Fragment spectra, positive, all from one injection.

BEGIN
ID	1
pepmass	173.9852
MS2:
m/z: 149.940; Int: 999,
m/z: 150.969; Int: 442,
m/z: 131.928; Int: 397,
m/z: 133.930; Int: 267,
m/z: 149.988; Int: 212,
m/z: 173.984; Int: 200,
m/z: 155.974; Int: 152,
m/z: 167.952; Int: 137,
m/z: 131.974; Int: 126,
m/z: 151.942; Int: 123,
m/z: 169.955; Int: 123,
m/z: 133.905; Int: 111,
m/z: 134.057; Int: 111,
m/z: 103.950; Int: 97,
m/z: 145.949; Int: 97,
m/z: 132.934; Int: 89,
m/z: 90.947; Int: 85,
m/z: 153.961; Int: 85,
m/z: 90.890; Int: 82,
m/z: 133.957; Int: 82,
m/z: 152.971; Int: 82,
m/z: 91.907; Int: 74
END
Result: Losses from the precursor: H2O to 155.974, C2H2O to 131.974. Eluted at 418 s.

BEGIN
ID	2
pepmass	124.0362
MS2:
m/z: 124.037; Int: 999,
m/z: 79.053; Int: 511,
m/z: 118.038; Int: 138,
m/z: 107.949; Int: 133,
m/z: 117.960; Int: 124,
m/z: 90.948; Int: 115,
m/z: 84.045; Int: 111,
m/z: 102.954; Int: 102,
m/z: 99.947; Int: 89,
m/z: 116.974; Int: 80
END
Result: Not annotated. Eluted at 164 s.

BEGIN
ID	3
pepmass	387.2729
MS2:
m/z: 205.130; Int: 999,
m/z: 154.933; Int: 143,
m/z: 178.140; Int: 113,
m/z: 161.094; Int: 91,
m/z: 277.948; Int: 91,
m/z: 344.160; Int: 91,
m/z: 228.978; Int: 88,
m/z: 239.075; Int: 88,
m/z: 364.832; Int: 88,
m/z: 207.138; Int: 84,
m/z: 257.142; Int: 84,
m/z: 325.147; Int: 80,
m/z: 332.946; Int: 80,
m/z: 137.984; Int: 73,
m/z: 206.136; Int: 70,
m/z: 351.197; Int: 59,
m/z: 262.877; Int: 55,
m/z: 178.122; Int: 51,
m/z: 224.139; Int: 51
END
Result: Ion formula C20H36N4NaO2+; adduct and structure open. This scan alone may not settle the call. Eluted at 170 s.
Assigned peaks: 178.122 = C11H16NO+; 205.130 = C10H18N2NaO+; 207.138 = C13H19O2+

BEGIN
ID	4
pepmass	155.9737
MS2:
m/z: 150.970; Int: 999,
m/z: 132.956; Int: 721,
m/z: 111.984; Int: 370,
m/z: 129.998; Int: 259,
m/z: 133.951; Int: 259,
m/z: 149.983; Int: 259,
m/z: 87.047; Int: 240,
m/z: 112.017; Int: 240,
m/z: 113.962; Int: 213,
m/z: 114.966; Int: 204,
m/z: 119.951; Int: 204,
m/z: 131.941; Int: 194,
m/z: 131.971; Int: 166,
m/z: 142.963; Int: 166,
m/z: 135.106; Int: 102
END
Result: Likely inorganic or metal-containing ion. This scan alone may not settle the call. Eluted at 129 s.

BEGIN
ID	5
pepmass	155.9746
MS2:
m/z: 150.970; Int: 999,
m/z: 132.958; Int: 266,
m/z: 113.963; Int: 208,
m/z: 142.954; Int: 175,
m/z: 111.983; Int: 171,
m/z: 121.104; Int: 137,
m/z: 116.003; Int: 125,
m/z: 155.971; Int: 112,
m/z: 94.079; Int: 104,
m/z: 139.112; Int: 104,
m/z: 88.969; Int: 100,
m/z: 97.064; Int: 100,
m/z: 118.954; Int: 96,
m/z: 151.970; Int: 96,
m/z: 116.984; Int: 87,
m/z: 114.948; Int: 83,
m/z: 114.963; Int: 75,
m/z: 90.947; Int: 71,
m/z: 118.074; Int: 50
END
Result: Likely inorganic or metal-containing ion. This scan alone may not settle the call. Eluted at 37 s.

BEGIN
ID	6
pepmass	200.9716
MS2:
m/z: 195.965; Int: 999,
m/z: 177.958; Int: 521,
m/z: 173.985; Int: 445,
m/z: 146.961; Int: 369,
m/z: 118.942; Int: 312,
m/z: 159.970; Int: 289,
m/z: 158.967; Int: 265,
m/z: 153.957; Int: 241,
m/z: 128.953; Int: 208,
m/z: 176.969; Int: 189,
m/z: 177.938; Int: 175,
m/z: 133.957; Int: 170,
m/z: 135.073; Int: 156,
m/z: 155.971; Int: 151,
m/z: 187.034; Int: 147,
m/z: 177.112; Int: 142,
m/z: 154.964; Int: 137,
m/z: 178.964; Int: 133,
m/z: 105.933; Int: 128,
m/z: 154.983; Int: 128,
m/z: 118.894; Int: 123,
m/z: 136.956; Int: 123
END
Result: Tentative composition C9H3ClNaO2+. Much of the strong signal is not assigned to this ion. Eluted at 78 s.

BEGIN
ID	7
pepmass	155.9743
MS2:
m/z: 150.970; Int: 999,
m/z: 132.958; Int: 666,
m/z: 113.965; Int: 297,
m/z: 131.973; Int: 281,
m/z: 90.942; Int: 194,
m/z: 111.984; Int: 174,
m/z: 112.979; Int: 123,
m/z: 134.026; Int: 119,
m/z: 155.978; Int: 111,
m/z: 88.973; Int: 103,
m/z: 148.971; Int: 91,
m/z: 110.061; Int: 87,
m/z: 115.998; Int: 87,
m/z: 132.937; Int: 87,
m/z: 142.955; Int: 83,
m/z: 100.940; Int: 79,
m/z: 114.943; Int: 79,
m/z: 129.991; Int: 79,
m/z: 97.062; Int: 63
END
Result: Likely inorganic or metal-containing ion. Eluted at 227 s.

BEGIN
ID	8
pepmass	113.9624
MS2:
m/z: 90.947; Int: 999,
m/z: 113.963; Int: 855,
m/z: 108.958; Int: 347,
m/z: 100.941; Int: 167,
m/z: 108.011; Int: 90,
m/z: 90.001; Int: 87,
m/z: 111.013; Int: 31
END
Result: Likely inorganic or metal-containing ion. Eluted at 361 s.

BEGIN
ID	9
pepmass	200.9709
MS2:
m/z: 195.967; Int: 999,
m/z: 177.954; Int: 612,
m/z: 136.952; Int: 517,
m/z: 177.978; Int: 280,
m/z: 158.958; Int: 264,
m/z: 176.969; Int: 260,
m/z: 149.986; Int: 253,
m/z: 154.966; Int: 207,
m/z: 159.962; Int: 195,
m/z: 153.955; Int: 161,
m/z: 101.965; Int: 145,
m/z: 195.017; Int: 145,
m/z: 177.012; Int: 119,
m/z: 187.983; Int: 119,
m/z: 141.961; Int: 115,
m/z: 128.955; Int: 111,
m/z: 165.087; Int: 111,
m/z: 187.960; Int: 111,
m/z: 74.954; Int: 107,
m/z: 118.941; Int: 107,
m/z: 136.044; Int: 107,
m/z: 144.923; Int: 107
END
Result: Losses from the precursor: CH2O2 to 154.966. Eluted at 40 s.

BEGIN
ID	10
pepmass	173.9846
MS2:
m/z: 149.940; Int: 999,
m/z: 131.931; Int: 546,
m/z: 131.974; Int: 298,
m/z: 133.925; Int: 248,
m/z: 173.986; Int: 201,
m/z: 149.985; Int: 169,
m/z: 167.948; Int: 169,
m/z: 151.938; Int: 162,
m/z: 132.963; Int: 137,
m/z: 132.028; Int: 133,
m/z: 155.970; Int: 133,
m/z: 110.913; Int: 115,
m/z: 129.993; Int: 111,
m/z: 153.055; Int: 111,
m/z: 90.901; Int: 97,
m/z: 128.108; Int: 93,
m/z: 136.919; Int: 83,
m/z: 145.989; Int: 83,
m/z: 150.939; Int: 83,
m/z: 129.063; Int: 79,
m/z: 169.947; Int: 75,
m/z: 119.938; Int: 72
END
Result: Losses from the precursor: C2H2O to 131.974. Eluted at 226 s.

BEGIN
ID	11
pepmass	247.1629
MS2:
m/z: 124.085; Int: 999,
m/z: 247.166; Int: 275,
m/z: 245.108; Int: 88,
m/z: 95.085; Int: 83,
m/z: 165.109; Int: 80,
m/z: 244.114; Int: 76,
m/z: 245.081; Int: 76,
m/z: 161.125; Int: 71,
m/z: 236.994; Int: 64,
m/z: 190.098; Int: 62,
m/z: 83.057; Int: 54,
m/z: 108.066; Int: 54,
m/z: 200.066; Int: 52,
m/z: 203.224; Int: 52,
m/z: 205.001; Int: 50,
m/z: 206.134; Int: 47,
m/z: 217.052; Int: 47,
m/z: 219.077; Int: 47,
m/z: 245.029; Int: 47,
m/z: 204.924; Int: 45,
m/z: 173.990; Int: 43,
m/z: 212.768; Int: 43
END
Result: Possibly a dimer of the ion at 124.085. Eluted at 512 s.

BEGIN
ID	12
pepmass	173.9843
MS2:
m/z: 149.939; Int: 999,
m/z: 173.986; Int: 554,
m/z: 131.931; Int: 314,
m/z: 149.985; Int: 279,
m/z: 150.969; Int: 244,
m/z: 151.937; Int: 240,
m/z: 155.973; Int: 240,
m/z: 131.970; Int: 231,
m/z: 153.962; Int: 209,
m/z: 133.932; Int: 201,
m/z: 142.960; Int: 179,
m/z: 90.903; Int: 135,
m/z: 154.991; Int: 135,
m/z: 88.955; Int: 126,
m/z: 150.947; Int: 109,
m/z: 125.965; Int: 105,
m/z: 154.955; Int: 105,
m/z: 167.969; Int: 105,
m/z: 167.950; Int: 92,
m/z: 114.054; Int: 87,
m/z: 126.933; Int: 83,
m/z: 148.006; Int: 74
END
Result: Losses from the precursor: H2O to 155.973. Eluted at 385 s.

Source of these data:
Acquired on: maXis
Method: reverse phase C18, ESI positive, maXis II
Run type: blank
Title: twin study
Tags: fecal, NAFLD, twins
